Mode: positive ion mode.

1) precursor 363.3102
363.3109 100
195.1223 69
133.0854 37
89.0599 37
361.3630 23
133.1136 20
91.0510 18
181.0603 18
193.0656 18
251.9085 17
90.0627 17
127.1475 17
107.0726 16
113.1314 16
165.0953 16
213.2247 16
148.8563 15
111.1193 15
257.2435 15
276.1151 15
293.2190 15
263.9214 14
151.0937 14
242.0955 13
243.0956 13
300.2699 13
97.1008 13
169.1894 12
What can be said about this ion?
[M+H]+ of C20H42O5; a weak lead is 3,6,9,12-Tetraoxatetracosan-1-ol, CCCCCCCCCCCCOCCOCCOCCOCCO or something close to it. Much of the strong signal is not assigned to this ion. It comes off at 416 s.

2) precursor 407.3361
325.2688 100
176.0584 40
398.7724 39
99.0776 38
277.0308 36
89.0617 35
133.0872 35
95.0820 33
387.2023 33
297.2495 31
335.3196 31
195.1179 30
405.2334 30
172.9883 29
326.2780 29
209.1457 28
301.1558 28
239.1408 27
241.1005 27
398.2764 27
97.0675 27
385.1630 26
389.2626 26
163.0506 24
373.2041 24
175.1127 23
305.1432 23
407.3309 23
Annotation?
Ion formula probably C22H47O6+. This scan alone may not settle the call. Much of the strong signal is not assigned to this ion. It comes off at 416 s.

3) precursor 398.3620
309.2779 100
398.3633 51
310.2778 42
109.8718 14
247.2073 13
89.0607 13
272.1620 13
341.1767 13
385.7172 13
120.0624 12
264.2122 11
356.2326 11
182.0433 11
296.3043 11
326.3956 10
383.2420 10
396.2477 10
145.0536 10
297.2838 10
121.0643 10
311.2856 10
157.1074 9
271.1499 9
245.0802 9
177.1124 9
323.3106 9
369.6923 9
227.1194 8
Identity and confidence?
Ion formula probably C24H48NO3+. It comes off at 401 s.

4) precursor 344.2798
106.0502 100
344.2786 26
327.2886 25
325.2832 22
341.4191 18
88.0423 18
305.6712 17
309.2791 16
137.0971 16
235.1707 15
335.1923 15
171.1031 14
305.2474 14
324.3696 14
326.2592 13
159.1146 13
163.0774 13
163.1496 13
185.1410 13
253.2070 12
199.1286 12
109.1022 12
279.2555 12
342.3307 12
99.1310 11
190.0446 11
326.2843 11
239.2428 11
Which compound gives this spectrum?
Ion formula probably C19H38NO4+. Much of the strong signal is not assigned to this ion. It comes off at 403 s.

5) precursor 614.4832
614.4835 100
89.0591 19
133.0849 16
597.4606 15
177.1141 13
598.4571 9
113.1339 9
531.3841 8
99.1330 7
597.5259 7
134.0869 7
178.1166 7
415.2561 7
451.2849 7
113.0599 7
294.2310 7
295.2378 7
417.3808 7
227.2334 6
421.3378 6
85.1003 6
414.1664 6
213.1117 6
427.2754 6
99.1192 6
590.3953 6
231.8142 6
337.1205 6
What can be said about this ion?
Ion formula probably C31H68NO10+. It comes off at 411 s.

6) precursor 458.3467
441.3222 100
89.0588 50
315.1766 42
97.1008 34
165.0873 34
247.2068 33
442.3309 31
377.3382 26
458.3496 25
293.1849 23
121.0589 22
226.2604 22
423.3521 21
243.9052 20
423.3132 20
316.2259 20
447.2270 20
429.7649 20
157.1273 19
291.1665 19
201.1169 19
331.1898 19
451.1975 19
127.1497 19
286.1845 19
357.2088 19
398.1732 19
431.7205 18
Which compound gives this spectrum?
Composition C25H48NO6+; not identified further. This scan alone may not settle the call. Much of the strong signal is not assigned to this ion. It comes off at 402 s.

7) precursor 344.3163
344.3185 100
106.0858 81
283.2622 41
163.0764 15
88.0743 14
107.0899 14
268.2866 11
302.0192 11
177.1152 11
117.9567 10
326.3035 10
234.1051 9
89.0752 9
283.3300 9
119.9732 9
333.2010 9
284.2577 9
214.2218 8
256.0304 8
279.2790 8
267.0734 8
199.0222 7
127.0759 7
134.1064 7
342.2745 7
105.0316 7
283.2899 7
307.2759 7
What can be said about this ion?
Ion C20H42NO3+, likely [M+H]+ of C20H41NO3; structure open. It comes off at 413 s.
Structure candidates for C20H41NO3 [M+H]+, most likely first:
  N,N-bis(2-hydroxyethyl)hexadecanamide, CCCCCCCCCCCCCCCC(=O)N(CCO)CCO, p=0.38
  other, p=0.62
Annotated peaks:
  m/z 106.0858 C4H12NO2+
  m/z 127.0759 C7H11O2+
  m/z 283.2622 C18H35O2+ (C2H7NO lost)
  m/z 284.2577 C17H34NO2+ (C3H8O lost)
  m/z 326.3035 C20H40NO2+ (H2O lost)
  m/z 344.3185 C20H42NO3+ (precursor)

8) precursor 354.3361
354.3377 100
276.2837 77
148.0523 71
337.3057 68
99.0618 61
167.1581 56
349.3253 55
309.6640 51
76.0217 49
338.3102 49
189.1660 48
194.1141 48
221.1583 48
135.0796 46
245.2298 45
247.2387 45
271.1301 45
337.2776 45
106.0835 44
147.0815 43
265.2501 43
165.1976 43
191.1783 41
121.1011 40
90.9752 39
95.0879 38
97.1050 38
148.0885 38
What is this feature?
Ion formula probably C22H44NO2+. Much of the strong signal is not assigned to this ion. It comes off at 405 s.

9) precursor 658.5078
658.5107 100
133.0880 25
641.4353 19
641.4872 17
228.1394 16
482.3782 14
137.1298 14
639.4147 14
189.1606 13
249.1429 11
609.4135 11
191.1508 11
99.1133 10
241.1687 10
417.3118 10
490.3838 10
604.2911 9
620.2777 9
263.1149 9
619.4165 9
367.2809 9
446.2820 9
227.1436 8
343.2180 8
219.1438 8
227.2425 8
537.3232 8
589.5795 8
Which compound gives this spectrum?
Ion formula probably C33H72NO11+. This scan alone may not settle the call. It comes off at 407 s.

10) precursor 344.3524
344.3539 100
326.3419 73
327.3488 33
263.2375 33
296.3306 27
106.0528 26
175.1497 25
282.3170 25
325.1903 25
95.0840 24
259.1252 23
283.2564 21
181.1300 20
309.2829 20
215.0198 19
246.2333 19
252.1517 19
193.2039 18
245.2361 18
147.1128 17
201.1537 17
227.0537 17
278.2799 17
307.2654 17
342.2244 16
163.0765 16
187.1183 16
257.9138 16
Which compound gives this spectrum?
Ion formula probably C21H46NO2+. Much of the strong signal is not assigned to this ion. It comes off at 407 s.

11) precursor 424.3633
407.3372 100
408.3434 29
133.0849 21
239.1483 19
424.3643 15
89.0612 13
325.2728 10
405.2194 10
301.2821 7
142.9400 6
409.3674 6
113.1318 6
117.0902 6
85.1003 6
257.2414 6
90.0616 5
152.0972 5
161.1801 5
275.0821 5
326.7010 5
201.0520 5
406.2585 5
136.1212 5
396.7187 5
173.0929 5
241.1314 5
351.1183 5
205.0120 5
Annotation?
[M+NH4]+ of C22H46O6; probably Laureth-5, CCCCCCCCCCCCOCCOCCOCCOCCOCCO or a near isomer. It comes off at 416 s.
Structure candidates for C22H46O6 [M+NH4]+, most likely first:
  Laureth-5, CCCCCCCCCCCCOCCOCCOCCOCCOCCO, p=0.80
  other, p=0.20
Annotated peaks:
  m/z 85.1003 C6H13+
  m/z 113.1318 C8H17+
  m/z 117.0902 C6H13O2+
  m/z 239.1483 C10H23O6+
  m/z 325.2728 C20H37O3+ (C2H13NO3 lost)
  m/z 407.3372 C22H47O6+ (NH3 lost)
  m/z 424.3643 C22H50NO6+ (precursor)

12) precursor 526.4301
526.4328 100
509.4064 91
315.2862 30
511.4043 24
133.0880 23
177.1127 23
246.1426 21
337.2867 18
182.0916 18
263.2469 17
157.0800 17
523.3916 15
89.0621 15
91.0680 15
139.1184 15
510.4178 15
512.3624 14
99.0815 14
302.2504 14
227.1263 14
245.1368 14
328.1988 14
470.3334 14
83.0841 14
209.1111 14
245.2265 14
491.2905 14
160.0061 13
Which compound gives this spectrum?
Ion formula probably C27H60NO8+. This scan alone may not settle the call. Much of the strong signal is not assigned to this ion. It comes off at 410 s.

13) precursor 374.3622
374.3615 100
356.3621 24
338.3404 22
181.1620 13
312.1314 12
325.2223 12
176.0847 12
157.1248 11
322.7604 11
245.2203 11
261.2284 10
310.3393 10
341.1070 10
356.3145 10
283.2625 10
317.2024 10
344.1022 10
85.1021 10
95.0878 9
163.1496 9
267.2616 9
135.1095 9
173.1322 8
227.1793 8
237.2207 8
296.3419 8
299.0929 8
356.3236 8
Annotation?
Ion formula probably C22H48NO3+. It comes off at 402 s.

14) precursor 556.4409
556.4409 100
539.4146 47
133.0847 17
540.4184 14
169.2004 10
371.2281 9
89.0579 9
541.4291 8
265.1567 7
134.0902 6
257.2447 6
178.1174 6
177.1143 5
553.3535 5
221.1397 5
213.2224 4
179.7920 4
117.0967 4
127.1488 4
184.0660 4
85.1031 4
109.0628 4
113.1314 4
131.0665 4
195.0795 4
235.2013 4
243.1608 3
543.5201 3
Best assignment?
Ion C28H62NO9+, likely [M+NH4]+ of C28H58O9; structure open. It comes off at 411 s.
Structure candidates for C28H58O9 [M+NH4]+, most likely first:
  Octaethylene glycol monododecyl ether, CCCCCCCCCCCCOCCOCCOCCOCCOCCOCCOCCOCCO, p=0.50
  other, p=0.50
Annotated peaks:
  m/z 113.1314 C8H17+
  m/z 127.1488 C9H19+
  m/z 133.0847 C6H13O3+
  m/z 177.1143 C11H15NO+•
  m/z 213.2224 C14H29O+
  m/z 221.1397 C10H21O5+
  m/z 371.2281 C16H35O9+
  m/z 539.4146 C28H59O9+ (NH3 lost)
  m/z 556.4409 C28H62NO9+ (precursor)

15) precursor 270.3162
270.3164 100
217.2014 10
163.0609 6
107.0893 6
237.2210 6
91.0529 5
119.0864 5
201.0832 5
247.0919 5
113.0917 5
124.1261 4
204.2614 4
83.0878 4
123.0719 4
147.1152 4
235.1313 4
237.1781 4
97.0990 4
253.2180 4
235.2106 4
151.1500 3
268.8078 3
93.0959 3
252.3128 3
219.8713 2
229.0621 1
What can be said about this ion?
Ion formula probably C18H40N+. This scan alone may not settle the call. It comes off at 414 s.

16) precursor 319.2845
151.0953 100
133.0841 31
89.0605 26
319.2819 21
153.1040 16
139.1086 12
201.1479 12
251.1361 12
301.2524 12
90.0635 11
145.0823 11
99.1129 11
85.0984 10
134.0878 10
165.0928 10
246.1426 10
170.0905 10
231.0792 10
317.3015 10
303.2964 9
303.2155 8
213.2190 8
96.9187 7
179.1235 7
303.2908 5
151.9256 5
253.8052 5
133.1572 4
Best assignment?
Ion C18H39O4+, likely [M+H]+ of C18H38O4; structure open. It comes off at 416 s.

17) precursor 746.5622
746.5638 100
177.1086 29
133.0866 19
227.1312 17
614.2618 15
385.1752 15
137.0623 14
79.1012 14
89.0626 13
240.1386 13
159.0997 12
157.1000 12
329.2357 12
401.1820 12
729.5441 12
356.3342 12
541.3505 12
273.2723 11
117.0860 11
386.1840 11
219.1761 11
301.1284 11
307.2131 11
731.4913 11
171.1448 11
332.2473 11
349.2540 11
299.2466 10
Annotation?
Ion formula probably C37H80NO13+. This scan alone may not settle the call. It comes off at 405 s.

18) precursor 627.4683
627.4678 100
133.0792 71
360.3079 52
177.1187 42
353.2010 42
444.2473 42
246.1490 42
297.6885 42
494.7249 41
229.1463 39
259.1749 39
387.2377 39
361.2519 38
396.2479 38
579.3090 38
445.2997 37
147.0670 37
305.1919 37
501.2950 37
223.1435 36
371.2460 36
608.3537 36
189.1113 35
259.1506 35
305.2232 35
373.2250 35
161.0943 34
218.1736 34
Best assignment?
Ion formula probably C32H67O11+. This scan alone may not settle the call. Much of the strong signal is not assigned to this ion. It comes off at 411 s.

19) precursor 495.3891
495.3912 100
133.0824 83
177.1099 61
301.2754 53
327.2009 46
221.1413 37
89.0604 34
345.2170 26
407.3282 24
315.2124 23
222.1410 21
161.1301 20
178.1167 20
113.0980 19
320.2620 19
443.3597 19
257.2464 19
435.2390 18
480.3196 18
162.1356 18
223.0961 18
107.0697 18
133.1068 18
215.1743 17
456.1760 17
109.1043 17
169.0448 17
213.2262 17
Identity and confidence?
Ion C26H55O8+, likely [M+H]+ of C26H54O8; structure open. Much of the strong signal is not assigned to this ion. It comes off at 414 s.

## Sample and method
Organism listed for the study: Homo sapiens
Instrument: maXis
Preparation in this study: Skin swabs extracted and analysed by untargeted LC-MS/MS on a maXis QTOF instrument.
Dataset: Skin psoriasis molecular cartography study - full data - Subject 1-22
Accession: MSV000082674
